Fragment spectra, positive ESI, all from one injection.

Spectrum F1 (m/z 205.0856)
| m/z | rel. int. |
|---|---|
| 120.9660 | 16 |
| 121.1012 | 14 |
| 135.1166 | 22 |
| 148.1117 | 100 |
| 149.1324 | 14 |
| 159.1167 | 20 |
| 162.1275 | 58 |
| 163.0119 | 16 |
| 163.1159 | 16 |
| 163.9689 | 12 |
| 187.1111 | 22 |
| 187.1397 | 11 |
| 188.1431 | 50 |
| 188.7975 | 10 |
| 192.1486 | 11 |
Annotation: Best ion formula, uncertain: C12H13O3+. A better scan would help confirm this. RT = 3644 s

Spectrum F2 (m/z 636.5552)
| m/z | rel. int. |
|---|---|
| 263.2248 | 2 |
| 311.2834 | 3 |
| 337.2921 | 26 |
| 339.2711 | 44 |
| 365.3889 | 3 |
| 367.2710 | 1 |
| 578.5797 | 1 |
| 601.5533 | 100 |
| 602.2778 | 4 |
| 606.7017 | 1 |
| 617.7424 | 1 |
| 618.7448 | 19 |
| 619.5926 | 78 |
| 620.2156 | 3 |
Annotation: Best ion formula, uncertain: C39H74NO5+. A better scan would help confirm this. Much of the strong signal is not assigned to this ion. RT = 3649 s

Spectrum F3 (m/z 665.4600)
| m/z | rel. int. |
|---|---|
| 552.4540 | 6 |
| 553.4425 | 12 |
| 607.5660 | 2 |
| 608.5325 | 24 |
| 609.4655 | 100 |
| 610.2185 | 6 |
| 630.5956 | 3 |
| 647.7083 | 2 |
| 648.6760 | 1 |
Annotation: Best ion formula, uncertain: C42H64O4P+. The selected precursor is its M+2 isotope peak. RT = 3643 s

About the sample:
Organism: Homo sapiens
Instrument: LTQ Orbitrap Velos
Study design: Primary human airway epithelial cells were infected with icMERS-CoV or mock-infected and collected over a time course (0 to 48 h) for lipidomics. The design allows comparison of infected versus mock cells at matched time points.
Extract: MPLEx chloroform/methanol, organic phase
Material: primary human airway epithelial cells
Time: 36 h
Treatment: mock infection
Method: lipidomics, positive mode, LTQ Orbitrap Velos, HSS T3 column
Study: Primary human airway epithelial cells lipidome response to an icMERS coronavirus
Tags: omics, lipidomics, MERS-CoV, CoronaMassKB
